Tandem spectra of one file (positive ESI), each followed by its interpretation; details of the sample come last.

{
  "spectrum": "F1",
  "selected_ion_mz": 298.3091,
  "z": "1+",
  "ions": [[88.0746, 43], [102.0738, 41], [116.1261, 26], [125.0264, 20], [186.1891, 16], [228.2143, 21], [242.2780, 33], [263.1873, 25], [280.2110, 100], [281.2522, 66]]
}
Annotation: Tentative composition C19H40NO+. tR 31.3 min.

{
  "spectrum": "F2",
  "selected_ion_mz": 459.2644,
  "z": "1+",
  "ions": [[128.9531, 2], [197.0359, 8, "C9H10O3P+"], [291.0777, 39, "C15H16O4P+"], [347.1403, 100, "C19H24O4P+"], [403.2024, 98, "C23H32O4P+ (C4H8 lost)"]]
}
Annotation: Tentative composition C27H40O4P+. (p = 0.54). tR 31.8 min.

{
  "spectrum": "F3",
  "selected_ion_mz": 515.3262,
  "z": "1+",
  "ions": [[347.1407, 17, "C19H24O4P+"], [403.2027, 100, "C23H32O4P+"], [459.2656, 43, "C27H40O4P+ (C4H8 lost)"], [515.3276, 6, "precursor"]]
}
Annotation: Ion C31H48O4P+, likely [M+H]+ of C31H47O4P; structure open. (p = 0.85). tR 31.3 min.

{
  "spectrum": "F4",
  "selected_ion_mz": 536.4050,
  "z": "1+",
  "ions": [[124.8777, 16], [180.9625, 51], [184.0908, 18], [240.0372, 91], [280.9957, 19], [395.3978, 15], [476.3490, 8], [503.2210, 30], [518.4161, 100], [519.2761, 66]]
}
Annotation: Ion formula C28H59NO6P+; adduct and structure open. A better scan would help confirm this. tR 31.3 min.

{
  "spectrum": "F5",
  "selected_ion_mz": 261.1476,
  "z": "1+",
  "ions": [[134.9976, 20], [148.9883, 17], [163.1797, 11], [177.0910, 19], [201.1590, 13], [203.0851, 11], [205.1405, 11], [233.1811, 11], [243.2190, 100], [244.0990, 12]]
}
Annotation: Tentative composition C16H21O3+. A better scan would help confirm this. Much of the strong signal is not assigned to this ion. tR 32.4 min.

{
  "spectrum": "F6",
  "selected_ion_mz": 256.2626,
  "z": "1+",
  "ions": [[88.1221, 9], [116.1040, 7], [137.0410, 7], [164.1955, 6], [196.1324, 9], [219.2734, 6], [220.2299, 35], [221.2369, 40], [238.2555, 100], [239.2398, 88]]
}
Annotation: Tentative composition C16H34NO+. tR 32.2 min.

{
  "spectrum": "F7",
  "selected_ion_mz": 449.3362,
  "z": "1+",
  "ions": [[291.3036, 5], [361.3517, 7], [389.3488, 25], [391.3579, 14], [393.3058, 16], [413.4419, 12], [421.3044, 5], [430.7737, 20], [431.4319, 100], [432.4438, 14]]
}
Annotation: Tentative composition C26H45N2O4+. A better scan would help confirm this. Much of the strong signal is not assigned to this ion. tR 32.1 min.

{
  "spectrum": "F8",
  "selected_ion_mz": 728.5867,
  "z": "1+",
  "ions": [[97.1008, 7, "C7H13+"], [117.0912, 9, "C6H13O2+"], [133.0859, 100], [146.9809, 6], [177.1122, 19], [184.0733, 15, "C9H12O4+•"], [378.9023, 4], [412.3788, 4], [570.3556, 4], [586.9713, 5]]
}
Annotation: Tentatively CCCCCCCCCCCCCCCCCCOCCOCCOCCOCCOCCOCCOCCOCCOCCOCCO or a related isomer (C38H78O11, [M+NH4]+). Class: Organooxygen compounds. (p = 0.60). tR 32.1 min.
Possible structures for C38H78O11 [M+NH4]+ (probability): CCCCCCCCCCCCCCCCCCOCCOCCOCCOCCOCCOCCOCCOCCOCCOCCO 0.60 | other 0.40

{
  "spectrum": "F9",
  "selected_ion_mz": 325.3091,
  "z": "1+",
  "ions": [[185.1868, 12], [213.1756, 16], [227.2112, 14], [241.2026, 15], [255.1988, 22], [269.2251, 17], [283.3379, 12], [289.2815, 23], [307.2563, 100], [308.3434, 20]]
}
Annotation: Tentative composition C21H41O2+. A better scan would help confirm this. Much of the strong signal is not assigned to this ion. tR 32.6 min.

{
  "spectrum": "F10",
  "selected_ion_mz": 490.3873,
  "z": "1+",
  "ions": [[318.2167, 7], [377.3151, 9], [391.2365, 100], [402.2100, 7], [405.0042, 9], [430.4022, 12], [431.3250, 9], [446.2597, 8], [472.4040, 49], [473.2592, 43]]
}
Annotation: Tentative composition C30H52NO4+. A better scan would help confirm this. Much of the strong signal is not assigned to this ion. tR 32.4 min.

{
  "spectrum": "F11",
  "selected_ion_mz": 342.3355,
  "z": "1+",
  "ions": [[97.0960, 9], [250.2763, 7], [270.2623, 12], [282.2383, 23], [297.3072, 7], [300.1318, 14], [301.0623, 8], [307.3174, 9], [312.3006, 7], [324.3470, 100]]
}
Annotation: Tentative composition C21H44NO2+. Much of the strong signal is not assigned to this ion. tR 32.5 min.

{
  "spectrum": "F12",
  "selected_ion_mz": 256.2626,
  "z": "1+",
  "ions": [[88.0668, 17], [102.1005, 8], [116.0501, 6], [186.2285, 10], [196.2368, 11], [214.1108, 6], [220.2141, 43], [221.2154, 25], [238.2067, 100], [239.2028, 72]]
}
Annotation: Tentative composition C16H34NO+. A better scan would help confirm this. Much of the strong signal is not assigned to this ion. tR 31.1 min.

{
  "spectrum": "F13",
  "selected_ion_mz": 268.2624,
  "ions": [[97.1008, 12, "C7H13+"], [111.1165, 7, "C8H15+"], [114.0910, 8, "C6H12NO+"], [128.1068, 7, "C7H14NO+"], [135.1167, 9, "C10H15+"], [149.1323, 8], [227.9254, 8], [233.2262, 25, "C17H29+ (H2O + NH3 lost)"], [251.2366, 22, "C17H31O+ (NH3 lost)"], [268.2631, 100, "precursor"]]
}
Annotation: Likely the lipid FA 17:1 amide (C17H33NO, [M+H]+). (p = 0.81). tR 32.0 min.

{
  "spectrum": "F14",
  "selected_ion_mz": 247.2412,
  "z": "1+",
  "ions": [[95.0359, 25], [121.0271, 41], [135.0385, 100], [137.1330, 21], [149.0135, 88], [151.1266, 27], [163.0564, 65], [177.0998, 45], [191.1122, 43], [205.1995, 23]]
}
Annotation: Ion formula C18H31+; adduct and structure open. A better scan would help confirm this. Much of the strong signal is not assigned to this ion. tR 31.6 min.

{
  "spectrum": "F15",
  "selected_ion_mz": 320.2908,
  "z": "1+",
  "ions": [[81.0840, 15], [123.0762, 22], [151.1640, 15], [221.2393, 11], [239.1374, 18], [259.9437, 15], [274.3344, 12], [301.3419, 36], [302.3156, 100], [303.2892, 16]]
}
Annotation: Tentative composition C19H39NNaO+. Another ion of the same compound would help confirm this. Much of the strong signal is not assigned to this ion. tR 31.8 min.

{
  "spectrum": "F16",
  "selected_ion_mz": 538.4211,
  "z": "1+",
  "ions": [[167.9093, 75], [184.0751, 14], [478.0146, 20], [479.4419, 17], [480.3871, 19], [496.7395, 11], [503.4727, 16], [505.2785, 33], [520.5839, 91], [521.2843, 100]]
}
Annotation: Ion formula C28H61NO6P+; adduct and structure open. A better scan would help confirm this. tR 32.1 min.

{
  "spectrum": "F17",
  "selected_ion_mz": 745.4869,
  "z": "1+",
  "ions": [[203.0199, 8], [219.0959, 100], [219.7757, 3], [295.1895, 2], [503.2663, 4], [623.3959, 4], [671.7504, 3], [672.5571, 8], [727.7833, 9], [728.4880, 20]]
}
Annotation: Tentative composition C44H65N4O6+. Another ion of the same compound would help confirm this. tR 31.9 min.

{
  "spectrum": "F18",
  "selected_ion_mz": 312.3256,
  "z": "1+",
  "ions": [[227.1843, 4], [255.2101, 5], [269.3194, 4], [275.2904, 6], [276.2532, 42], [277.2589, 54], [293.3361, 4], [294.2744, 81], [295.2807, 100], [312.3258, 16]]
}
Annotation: Tentative composition C20H42NO+. A better scan would help confirm this. Much of the strong signal is not assigned to this ion. tR 31.4 min.

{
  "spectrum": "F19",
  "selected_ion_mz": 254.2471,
  "ions": [[97.1009, 5, "C7H13+"], [114.0913, 5, "C6H12NO+"], [123.1167, 3, "C9H15+"], [128.1070, 4, "C7H14NO+"], [135.1168, 6, "C10H15+"], [149.1326, 5], [163.1482, 4], [219.2108, 26, "C16H27+ (H2O + NH3 lost)"], [237.2213, 25, "C16H29O+ (NH3 lost)"], [254.2477, 100, "precursor"]]
}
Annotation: A weak lead: FA 16:1 amide, C16H31NO, [M+H]+. (p = 0.55). tR 32.3 min.

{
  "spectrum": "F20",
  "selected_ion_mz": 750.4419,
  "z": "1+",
  "ions": [[241.1512, 3], [314.0707, 38], [315.0971, 3], [370.1547, 14, "C23H20N3O2+"], [371.1627, 3], [532.3065, 100, "C33H42NO5+"], [533.3383, 20], [588.4441, 7], [732.6494, 6]]
}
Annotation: Ion C44H61N3NaO6+, likely [M+Na]+ of C44H61N3O6; structure open. A better scan would help confirm this. (p = 0.80). tR 32.0 min.
Possible structures for C44H61N3O6 [M+Na]+ (probability): CC(C)(C)c1cc(Cn2c(=O)n(Cc3cc(C(C)(C)C)c(O)c(C(C)(C)C)c3)c(=O)n(Cc3cc(C(C)(C)C)c(O)c(C(C)(C)C)c3)c2=O)ccc1O 0.17 | other 0.83

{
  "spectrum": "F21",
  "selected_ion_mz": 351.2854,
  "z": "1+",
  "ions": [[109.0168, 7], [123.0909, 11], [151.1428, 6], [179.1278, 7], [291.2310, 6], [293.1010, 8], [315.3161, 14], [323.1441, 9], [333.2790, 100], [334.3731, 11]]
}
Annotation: Tentative composition C20H40NaO3+. Another ion of the same compound would help confirm this. tR 31.8 min.

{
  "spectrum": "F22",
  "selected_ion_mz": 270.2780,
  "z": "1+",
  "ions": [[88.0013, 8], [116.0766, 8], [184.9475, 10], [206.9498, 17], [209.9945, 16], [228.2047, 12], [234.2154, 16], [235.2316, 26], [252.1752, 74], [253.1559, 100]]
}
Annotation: Tentative composition C17H36NO+. Much of the strong signal is not assigned to this ion. tR 31.6 min.

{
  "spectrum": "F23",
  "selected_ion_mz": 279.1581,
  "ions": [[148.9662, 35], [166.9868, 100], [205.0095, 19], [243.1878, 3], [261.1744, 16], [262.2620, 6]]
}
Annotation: Ion formula C16H23O4+; adduct and structure open. A better scan would help confirm this. Much of the strong signal is not assigned to this ion. tR 32.2 min.

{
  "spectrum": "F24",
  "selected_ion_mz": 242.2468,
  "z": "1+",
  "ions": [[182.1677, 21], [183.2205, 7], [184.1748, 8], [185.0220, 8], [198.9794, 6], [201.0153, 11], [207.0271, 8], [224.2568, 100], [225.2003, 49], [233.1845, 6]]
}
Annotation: Tentative composition C15H32NO+. A better scan would help confirm this. Much of the strong signal is not assigned to this ion. tR 31.5 min.

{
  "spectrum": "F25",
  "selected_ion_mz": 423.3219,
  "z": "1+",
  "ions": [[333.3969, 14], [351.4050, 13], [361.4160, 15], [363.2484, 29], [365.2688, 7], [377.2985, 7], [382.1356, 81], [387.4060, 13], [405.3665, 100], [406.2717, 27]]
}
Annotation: Tentative composition C27H44NaO2+. Another ion of the same compound would help confirm this. Much of the strong signal is not assigned to this ion. tR 31.2 min.

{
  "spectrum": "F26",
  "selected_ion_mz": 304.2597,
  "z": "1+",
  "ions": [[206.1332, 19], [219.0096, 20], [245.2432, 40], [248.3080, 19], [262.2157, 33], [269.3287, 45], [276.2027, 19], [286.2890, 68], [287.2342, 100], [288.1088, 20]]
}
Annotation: Ion formula C18H35NNaO+; adduct and structure open. Another ion of the same compound would help confirm this. Much of the strong signal is not assigned to this ion. tR 31.8 min.

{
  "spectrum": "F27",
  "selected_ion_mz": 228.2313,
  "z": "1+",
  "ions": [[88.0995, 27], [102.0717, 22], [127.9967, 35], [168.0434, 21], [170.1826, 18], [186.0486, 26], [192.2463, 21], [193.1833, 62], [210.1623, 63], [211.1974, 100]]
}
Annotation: Tentative composition C14H30NO+. Much of the strong signal is not assigned to this ion. tR 31.9 min.

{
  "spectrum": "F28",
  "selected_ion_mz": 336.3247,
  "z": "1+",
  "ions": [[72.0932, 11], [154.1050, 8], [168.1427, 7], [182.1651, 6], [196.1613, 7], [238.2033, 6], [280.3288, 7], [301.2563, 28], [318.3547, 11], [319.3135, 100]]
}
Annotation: Tentative composition C22H42NO+. A better scan would help confirm this. tR 32.8 min.

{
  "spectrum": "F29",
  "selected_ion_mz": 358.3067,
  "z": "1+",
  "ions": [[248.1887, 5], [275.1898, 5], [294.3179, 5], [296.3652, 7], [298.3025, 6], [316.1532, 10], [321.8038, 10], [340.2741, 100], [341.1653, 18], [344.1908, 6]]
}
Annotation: A weak lead: FA 22:2 amide, C22H41NO, [M+Na]+. Another ion of the same compound would help confirm this. (p = 0.57). tR 31.7 min.

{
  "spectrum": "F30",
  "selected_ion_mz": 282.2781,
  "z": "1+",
  "ions": [[95.0853, 8, "C7H11+"], [97.1010, 12, "C7H13+"], [111.1167, 10, "C8H15+"], [114.0913, 10, "C6H12NO+"], [128.1070, 9, "C7H14NO+"], [135.1169, 11, "C10H15+"], [149.1326, 10, "C11H17+"], [247.2421, 36, "C18H31+ (H2O + NH3 lost)"], [265.2527, 32, "C18H33O+ (NH3 lost)"], [282.2791, 100, "precursor"]]
}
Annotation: A weak lead: FA 18:1 amide, C18H35NO, [M+H]+. (p = 0.61). tR 32.3 min.

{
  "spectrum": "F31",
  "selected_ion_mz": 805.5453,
  "ions": [[413.2992, 62, "C22H41N2O5+"], [414.2801, 100, "C29H36NO+"], [415.2943, 65], [605.6486, 5], [606.6190, 36], [620.6766, 4], [719.5983, 2], [805.5564, 3, "precursor"]]
}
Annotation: A weak lead: PE 40:8, C45H74NO8P, [M+NH4]+. (p = 0.55). tR 32.6 min.

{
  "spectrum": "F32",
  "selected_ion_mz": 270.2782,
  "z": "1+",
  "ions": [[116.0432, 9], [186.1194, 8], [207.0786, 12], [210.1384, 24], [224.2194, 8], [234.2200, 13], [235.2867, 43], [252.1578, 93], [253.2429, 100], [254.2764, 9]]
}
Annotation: Tentative composition C17H36NO+. A better scan would help confirm this. Much of the strong signal is not assigned to this ion. tR 32.6 min.

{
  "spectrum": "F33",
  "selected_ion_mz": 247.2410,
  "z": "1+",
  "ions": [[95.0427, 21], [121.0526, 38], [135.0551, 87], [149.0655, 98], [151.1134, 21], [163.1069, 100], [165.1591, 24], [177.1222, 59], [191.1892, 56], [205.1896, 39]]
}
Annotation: Ion formula C18H31+; adduct and structure open. A better scan would help confirm this. Much of the strong signal is not assigned to this ion. tR 32.7 min.

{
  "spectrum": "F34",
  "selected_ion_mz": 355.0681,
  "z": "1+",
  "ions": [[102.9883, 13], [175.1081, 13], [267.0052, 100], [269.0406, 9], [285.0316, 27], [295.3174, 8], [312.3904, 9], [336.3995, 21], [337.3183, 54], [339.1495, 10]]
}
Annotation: Reads as siloxane background ion. A better scan would help confirm this. (p = 0.93). tR 31.1 min.

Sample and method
Species: Homo sapiens
Mass spectrometer: LTQ Orbitrap Velos
Material: Calu-3 2B4 cells
Method: lipidomics, positive mode
Treatment: mock infection
Time: 3 hours
Title: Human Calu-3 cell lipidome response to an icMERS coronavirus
